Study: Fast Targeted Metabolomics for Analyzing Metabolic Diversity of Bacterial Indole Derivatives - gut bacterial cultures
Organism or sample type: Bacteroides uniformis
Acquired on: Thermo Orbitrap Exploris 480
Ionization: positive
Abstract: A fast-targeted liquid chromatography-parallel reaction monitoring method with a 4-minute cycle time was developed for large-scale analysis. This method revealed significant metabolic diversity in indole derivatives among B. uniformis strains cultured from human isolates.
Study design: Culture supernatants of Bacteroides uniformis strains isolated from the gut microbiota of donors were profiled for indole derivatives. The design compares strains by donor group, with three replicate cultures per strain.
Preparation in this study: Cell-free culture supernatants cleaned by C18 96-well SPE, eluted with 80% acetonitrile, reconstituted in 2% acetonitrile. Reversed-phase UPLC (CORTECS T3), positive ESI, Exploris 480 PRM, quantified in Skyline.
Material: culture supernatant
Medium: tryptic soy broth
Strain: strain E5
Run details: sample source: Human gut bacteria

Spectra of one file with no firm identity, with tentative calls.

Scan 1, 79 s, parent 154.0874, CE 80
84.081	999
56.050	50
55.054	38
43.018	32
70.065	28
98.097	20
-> Ion formula C8H12NO2+; adduct and structure open.
Possible structures for C8H13NO3 [M+H-H2O]+ (probability): 1-acetylpiperidine-2-carboxylic acid, CC(=O)N1CCCCC1C(=O)O (21%) | none of these (79%)
Assigned peaks: 56.050: C3H6N+ (loss of C5H6O2) | 84.081: C5H10N+ (loss of C3H2O2)

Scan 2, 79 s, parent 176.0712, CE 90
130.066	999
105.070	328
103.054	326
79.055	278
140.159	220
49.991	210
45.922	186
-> Likely formula C10H9NO2 ([M+H]+, ion C10H10NO2+).
Assigned peaks: 79.055: C6H7+ (loss of C4H3NO2) | 103.054: C8H7+ (loss of C2H3NO2) | 105.070: C8H9+ (loss of C2HNO2) | 130.066: C9H8N+ (loss of CH2O2)

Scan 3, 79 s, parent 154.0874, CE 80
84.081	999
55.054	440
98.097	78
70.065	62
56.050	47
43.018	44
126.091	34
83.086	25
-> Ion formula C8H12NO2+; adduct and structure open.
Possible structures for C8H13NO3 [M+H-H2O]+ (probability): 1-acetylpiperidine-2-carboxylic acid, CC(=O)N1CCCCC1C(=O)O (21%) | none of these (79%)
Assigned peaks: 43.018: C2H3O+ | 55.054: C4H7+ (loss of C4H5NO2) | 56.050: C3H6N+ (loss of C5H6O2) | 70.065: C4H8N+ (loss of C4H4O2) | 84.081: C5H10N+ (loss of C3H2O2) | 98.097: C6H12N+ (loss of C2O2)

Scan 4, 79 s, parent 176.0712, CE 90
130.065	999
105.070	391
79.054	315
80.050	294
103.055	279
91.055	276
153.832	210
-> Likely formula C10H9NO2 ([M+H]+, ion C10H10NO2+).
Possible structures for C10H9NO2 [M+H]+ (probability): Indole-3-acetic acid, O=C(O)Cc1c[nH]c2ccccc12 (16%) | none of these (84%)
Assigned peaks: 79.054: C6H7+ (loss of C4H3NO2) | 80.050: C5H6N+ (loss of C5H4O2) | 91.055: C7H7+ (loss of C3H3NO2) | 103.055: C8H7+ (loss of C2H3NO2) | 105.070: C8H9+ (loss of C2HNO2) | 130.065: C9H8N+ (loss of CH2O2)

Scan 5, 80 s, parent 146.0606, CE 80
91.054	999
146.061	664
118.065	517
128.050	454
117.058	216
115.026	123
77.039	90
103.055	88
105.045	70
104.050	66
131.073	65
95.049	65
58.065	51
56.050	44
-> Best ion formula, uncertain: C9H8NO+.
Assigned peaks: 77.039: C6H5+ (loss of C3H3NO) | 91.054: C7H7+ (loss of C2HNO) | 103.055: C8H7+ (loss of HNCO) | 104.050: C7H6N+ (loss of C2H2O) | 117.058: C8H7N+• | 118.065: C8H8N+ (loss of CO) | 128.050: C9H6N+ (loss of H2O) | 146.061: C9H8NO+ (precursor)

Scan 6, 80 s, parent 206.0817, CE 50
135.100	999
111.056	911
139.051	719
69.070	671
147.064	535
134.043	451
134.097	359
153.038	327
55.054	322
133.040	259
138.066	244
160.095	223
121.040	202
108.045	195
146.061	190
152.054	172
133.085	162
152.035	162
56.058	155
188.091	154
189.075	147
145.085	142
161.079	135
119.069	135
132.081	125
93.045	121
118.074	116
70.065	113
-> Best ion formula, uncertain: C11H12NO3+. This scan alone may not settle the call. Much of the strong signal is not assigned to this ion.

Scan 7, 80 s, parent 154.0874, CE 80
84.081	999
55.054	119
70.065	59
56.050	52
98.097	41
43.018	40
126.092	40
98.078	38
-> Ion formula C8H12NO2+; adduct and structure open.
Possible structures for C8H13NO3 [M+H-H2O]+ (probability): 1-acetylpiperidine-2-carboxylic acid, CC(=O)N1CCCCC1C(=O)O (21%) | none of these (79%)
Assigned peaks: 43.018: C2H3O+ | 55.054: C4H7+ (loss of C4H5NO2) | 56.050: C3H6N+ (loss of C5H6O2) | 70.065: C4H8N+ (loss of C4H4O2) | 84.081: C5H10N+ (loss of C3H2O2) | 98.097: C6H12N+ (loss of C2O2)

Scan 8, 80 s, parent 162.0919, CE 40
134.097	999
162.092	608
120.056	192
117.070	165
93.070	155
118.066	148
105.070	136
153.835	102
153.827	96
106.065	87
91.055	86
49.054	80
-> Likely formula C10H11NO ([M+H]+, ion C10H12NO+).
Assigned peaks: 91.055: C7H7+ (loss of C3H5NO) | 93.070: C7H9+ (loss of C3H3NO) | 105.070: C8H9+ (loss of C2H3NO) | 106.065: C7H8N+ (loss of C3H4O) | 117.070: C9H9+ (loss of CH3NO) | 118.066: C8H8N+ (loss of C2H4O) | 134.097: C9H12N+ (loss of CO) | 162.092: C10H12NO+ (precursor)

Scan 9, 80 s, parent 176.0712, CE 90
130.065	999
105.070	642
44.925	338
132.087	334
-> Likely formula C10H9NO2 ([M+H]+, ion C10H10NO2+). This scan alone may not settle the call.
Assigned peaks: 105.070: C8H9+ (loss of C2HNO2) | 130.065: C9H8N+ (loss of CH2O2)

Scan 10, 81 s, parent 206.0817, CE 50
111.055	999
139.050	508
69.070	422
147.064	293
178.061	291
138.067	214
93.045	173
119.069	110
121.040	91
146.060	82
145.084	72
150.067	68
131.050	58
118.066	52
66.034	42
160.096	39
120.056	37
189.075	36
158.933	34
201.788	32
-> Best ion formula, uncertain: C11H12NO3+. This scan alone may not settle the call. Much of the strong signal is not assigned to this ion.

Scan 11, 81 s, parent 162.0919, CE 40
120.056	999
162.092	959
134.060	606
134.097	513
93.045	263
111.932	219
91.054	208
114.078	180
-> Likely formula C10H11NO ([M+H]+, ion C10H12NO+).

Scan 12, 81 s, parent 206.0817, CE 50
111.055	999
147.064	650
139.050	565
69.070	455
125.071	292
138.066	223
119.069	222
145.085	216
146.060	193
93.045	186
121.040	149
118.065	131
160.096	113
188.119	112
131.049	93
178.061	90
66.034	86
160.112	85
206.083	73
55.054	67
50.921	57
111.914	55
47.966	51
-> Best ion formula, uncertain: C11H12NO3+. This scan alone may not settle the call. Much of the strong signal is not assigned to this ion.

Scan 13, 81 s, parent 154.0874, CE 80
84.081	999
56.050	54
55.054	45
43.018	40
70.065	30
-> Ion formula C8H12NO2+; adduct and structure open.
Possible structures for C8H13NO3 [M+H-H2O]+ (probability): 1-acetylpiperidine-2-carboxylic acid, CC(=O)N1CCCCC1C(=O)O (21%) | none of these (79%)
Assigned peaks: 55.054: C4H7+ (loss of C4H5NO2) | 56.050: C3H6N+ (loss of C5H6O2) | 84.081: C5H10N+ (loss of C3H2O2)

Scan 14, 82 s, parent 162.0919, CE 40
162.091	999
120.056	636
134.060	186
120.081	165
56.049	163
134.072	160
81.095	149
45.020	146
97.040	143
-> Likely formula C10H11NO ([M+H]+, ion C10H12NO+).

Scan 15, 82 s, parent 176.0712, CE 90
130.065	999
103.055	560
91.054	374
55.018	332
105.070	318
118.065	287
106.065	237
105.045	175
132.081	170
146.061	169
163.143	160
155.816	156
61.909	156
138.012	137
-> Likely formula C10H9NO2 ([M+H]+, ion C10H10NO2+).
Possible structures for C10H9NO2 [M+H]+ (probability): Indole-3-acetic acid, O=C(O)Cc1c[nH]c2ccccc12 (16%) | none of these (84%)
Assigned peaks: 55.018: C3H3O+ | 91.054: C7H7+ (loss of C3H3NO2) | 103.055: C8H7+ (loss of C2H3NO2) | 105.070: C8H9+ (loss of C2HNO2) | 106.065: C7H8N+ (loss of C3H2O2) | 118.065: C8H8N+ (loss of C2H2O2) | 130.065: C9H8N+ (loss of CH2O2) | 132.081: C9H10N+ (loss of CO2) | 146.061: C9H8NO+ (loss of CH2O)

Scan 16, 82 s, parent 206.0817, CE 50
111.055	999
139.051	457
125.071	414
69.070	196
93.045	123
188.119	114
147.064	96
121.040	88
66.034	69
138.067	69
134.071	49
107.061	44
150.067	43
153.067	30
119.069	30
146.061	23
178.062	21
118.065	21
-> Best ion formula, uncertain: C11H12NO3+. This scan alone may not settle the call. Much of the strong signal is not assigned to this ion.

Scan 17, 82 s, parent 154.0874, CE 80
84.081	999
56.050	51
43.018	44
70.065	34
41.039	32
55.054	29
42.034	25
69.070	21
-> Ion formula C8H12NO2+; adduct and structure open.
Possible structures for C8H13NO3 [M+H-H2O]+ (probability): 1-acetylpiperidine-2-carboxylic acid, CC(=O)N1CCCCC1C(=O)O (21%) | none of these (79%)
Assigned peaks: 43.018: C2H3O+ | 56.050: C3H6N+ (loss of C5H6O2) | 84.081: C5H10N+ (loss of C3H2O2)

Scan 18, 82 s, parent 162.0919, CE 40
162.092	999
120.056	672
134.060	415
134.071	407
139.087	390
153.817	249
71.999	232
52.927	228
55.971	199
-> Best ion formula, uncertain: C10H12NO+. This scan alone may not settle the call.

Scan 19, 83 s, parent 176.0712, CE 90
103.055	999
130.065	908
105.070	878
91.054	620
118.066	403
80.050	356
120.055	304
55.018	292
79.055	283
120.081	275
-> Likely formula C10H9NO2 ([M+H]+, ion C10H10NO2+).
Assigned peaks: 55.018: C3H3O+ | 79.055: C6H7+ (loss of C4H3NO2) | 80.050: C5H6N+ (loss of C5H4O2) | 91.054: C7H7+ (loss of C3H3NO2) | 103.055: C8H7+ (loss of C2H3NO2) | 105.070: C8H9+ (loss of C2HNO2) | 118.066: C8H8N+ (loss of C2H2O2) | 120.081: C8H10N+ (loss of C2O2) | 130.065: C9H8N+ (loss of CH2O2)
